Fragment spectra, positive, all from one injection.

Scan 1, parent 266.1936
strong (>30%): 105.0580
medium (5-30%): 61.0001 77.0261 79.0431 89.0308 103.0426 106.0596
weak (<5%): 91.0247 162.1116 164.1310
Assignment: Candidate ion formulas, none certain: C12H28NO5+ (49% of fragment height). It comes off at 131 s.

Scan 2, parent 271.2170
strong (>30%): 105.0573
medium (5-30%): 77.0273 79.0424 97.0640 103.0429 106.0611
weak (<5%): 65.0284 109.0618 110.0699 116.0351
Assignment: Candidate ion formulas, none certain: C18H27N2+ (51% of fragment height). It comes off at 134 s.

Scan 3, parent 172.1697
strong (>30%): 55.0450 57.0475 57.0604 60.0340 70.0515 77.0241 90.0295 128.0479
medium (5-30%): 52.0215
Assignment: Ion formula probably C10H22NO+. Some main peaks are unassigned, so the spectrum may be mixed. It comes off at 136 s.

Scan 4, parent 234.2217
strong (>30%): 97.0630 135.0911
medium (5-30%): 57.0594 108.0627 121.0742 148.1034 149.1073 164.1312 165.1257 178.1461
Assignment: The ion is C16H28N+. This scan alone may not settle the call. Some main peaks are unassigned, so the spectrum may be mixed. It comes off at 136 s.

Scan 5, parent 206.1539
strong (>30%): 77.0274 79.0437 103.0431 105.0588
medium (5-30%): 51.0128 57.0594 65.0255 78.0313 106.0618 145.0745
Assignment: The ion is C13H20NO+. This scan alone may not settle the call. Some main peaks are unassigned, so the spectrum may be mixed. It comes off at 139 s.

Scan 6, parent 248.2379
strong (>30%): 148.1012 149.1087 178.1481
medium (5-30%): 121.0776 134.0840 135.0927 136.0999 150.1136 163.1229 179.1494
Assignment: The ion is C17H30N+. This scan alone may not settle the call. Some main peaks are unassigned, so the spectrum may be mixed. It comes off at 143 s.

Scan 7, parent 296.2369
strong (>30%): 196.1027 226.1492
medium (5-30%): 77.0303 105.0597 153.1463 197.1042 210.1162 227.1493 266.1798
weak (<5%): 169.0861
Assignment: Ion formula probably C21H30N+. This scan alone may not settle the call. Some main peaks are unassigned, so the spectrum may be mixed. It comes off at 173 s.

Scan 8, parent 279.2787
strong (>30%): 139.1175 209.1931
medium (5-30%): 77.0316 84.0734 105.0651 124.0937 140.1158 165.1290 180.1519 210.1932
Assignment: Unassigned. It comes off at 174 s.

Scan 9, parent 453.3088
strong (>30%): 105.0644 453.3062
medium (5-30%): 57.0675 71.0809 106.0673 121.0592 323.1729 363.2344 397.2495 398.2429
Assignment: Losses from the precursor: C4H8 to 397.2495. Low-mass fragments fit 105.0644 C3H9N2O2+. Candidate ion formulas, none certain: C28H41N2O3+ (56% of fragment height). It comes off at 177 s.

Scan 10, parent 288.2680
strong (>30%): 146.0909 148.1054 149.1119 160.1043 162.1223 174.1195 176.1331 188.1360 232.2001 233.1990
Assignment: No annotation. It comes off at 177 s.

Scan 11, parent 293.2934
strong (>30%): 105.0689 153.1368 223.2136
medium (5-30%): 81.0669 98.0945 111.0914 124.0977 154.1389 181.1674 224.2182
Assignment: Ion formula probably C19H37N2+. Some main peaks are unassigned, so the spectrum may be mixed. It comes off at 187 s.

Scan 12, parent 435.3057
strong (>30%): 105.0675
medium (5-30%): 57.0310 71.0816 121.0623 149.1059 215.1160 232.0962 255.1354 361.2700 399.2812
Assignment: Unknown. It comes off at 188 s.

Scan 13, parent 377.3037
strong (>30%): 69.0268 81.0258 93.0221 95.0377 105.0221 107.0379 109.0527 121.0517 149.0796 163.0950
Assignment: The ion is C24H41O3+. This scan alone may not settle the call. Some main peaks are unassigned, so the spectrum may be mixed. It comes off at 191 s.

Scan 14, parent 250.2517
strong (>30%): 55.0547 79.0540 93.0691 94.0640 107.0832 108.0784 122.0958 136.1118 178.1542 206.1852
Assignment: Low-mass fragments fit 136.1118 C9H14N+, 55.0547 C4H7+. It comes off at 211 s.

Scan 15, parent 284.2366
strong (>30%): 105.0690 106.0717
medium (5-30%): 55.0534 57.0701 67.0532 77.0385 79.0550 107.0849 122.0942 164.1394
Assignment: Ion formula probably C20H30N+. It comes off at 211 s.
Peaks:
  m/z 107.0849 C8H11+
  m/z 105.0690 C8H9+
  m/z 79.0550 C6H7+
  m/z 77.0385 C6H5+
  m/z 67.0532 C5H7+
  m/z 57.0701 C4H9+
  m/z 55.0534 C4H7+

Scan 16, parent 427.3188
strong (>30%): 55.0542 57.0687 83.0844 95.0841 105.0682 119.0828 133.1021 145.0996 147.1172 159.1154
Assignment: Ion formula probably C28H43O3+. Another ion of the same compound would help confirm this. It comes off at 216 s.
Peaks:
  m/z 159.1154 C12H15+
  m/z 147.1172 C11H15+
  m/z 145.0996 C11H13+
  m/z 133.1021 C10H13+
  m/z 95.0841 C7H11+
  m/z 83.0844 C6H11+
  m/z 57.0687 C4H9+
  m/z 55.0542 C4H7+

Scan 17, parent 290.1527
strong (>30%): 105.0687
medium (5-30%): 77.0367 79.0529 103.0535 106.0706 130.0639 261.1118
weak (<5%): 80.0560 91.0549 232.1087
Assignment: Candidate ion formulas, none certain: C12H24N3O3S+ (70% of fragment height). It comes off at 217 s.

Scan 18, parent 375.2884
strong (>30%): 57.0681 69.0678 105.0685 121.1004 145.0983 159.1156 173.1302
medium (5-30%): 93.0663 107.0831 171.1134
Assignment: The ion is C24H39O3+. Some main peaks are unassigned, so the spectrum may be mixed. It comes off at 221 s.

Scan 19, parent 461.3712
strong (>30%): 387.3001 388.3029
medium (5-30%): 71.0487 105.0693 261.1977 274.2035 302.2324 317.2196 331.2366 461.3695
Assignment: Candidate ion formulas, none certain: C28H49N2O3+ (81% of fragment height). It comes off at 222 s.

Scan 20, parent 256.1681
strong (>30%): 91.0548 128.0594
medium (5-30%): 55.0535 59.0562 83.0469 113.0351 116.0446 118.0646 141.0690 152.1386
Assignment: Ion formula probably C17H22NO+. Some main peaks are unassigned, so the spectrum may be mixed. It comes off at 224 s.

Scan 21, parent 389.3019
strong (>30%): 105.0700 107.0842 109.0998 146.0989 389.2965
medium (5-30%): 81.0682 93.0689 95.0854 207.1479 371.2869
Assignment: Low-mass fragments fit 105.0700 C8H9+, 95.0854 C7H11+. Candidate ion formulas, none certain: C20H41N2O5+ (81% of fragment height). It comes off at 231 s.

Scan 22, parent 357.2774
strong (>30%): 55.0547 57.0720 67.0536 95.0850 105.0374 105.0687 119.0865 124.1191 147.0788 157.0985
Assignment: Ion formula probably C24H37O2+. Some main peaks are unassigned, so the spectrum may be mixed. It comes off at 238 s.

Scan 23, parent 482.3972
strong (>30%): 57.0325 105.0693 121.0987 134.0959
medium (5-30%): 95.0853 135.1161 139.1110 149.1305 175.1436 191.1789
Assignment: Low-mass fragments fit 57.0325 C3H5O+. It comes off at 246 s.

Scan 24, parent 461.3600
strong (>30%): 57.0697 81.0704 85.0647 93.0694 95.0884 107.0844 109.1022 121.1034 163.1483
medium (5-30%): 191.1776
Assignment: Ion formula probably C29H49O4+. Another ion of the same compound would help confirm this. It comes off at 268 s.
Peaks:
  m/z 191.1776 C14H23+
  m/z 163.1483 C12H19+
  m/z 109.1022 C8H13+
  m/z 107.0844 C8H11+
  m/z 93.0694 C7H9+
  m/z 85.0647 C5H9O+
  m/z 81.0704 C6H9+
  m/z 57.0697 C4H9+

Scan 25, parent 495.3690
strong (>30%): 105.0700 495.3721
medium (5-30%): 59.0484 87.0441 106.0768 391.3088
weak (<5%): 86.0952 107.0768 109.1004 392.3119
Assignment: Low-mass fragments fit 105.0700 C8H9+, 87.0441 C4H7O2+, 59.0484 C3H7O+. It comes off at 268 s.

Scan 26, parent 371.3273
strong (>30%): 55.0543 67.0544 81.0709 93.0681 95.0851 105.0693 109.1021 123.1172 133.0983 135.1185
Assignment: Low-mass fragments fit 123.1172 C9H15+, 109.1021 C8H13+, 81.0709 C6H9+, 67.0544 C5H7+, 55.0543 C4H7+. Candidate ion formulas, none certain: C26H43O+ (69% of fragment height); C21H43N2O3+ (74% of fragment height). It comes off at 276 s.

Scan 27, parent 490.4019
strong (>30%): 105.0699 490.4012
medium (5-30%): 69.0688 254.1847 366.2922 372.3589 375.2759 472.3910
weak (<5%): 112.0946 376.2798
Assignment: Losses from the precursor: H2O to 472.3910. Low-mass fragments fit 105.0699 C8H9+, 69.0688 C5H9+. Candidate ion formulas, none certain: C29H52N3O3+ (71% of fragment height). It comes off at 276 s.

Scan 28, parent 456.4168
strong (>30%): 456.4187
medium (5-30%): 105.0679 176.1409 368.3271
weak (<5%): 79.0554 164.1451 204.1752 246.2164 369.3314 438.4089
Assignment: Losses from the precursor: H2O to 438.4089. Low-mass fragments fit 79.0554 C6H7+. It comes off at 280 s.

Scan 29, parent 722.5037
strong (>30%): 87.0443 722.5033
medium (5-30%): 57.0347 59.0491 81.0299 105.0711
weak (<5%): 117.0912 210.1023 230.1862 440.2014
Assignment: Low-mass fragments fit 87.0443 C4H7O2+, 59.0491 C3H7O+, 57.0347 C3H5O+. It comes off at 286 s.

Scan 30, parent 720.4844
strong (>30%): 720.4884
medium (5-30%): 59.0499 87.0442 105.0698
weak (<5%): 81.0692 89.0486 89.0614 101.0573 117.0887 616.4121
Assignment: Ion formula probably C37H70NO12+. This spectrum alone may not be enough to confirm it. It comes off at 296 s.
Peaks:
  m/z 720.4884 precursor
  m/z 105.0698 C8H9+
  m/z 87.0442 C4H7O2+
  m/z 81.0692 C6H9+
  m/z 59.0499 C3H7O+
Ranked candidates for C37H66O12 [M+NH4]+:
  CCCCCCCCCc1ccc(OCCOCCOCCOCCOCCOCCOCCOCCOCCOCCOC(C)=O)cc1: 25%
  other: 75%

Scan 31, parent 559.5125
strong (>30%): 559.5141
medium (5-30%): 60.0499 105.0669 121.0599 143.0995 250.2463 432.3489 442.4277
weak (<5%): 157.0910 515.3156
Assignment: Ion formula probably C34H68N2NaO2+. Another ion of the same compound would help confirm this. It comes off at 323 s.

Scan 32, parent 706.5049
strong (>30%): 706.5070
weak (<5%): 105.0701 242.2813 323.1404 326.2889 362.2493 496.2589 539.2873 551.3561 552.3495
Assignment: Low-mass fragments fit 105.0701 C8H9+. It comes off at 344 s.

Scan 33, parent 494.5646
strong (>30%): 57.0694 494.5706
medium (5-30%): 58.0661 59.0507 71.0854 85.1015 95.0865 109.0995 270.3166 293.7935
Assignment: Low-mass fragments fit 95.0865 C7H11+, 85.1015 C6H13+, 71.0854 C5H11+, 58.0661 C3H8N+, 57.0694 C4H9+. It comes off at 358 s.

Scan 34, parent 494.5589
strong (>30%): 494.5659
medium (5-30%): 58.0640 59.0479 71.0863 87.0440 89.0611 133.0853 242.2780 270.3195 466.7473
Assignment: Low-mass fragments fit 87.0440 C4H7O2+, 71.0863 C5H11+, 59.0479 C3H7O+, 58.0640 C3H8N+. It comes off at 359 s.

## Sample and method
Study organism: Marine sponges, algae and tunicates
Study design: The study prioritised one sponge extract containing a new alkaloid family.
Method: UPLC-QTOF MS/MS, Agilent 6545
Material: marine sponge n-BuOH extract
Extract: n-BuOH partition of EtOH extract
Data set: Marine Specimens Lab
Repository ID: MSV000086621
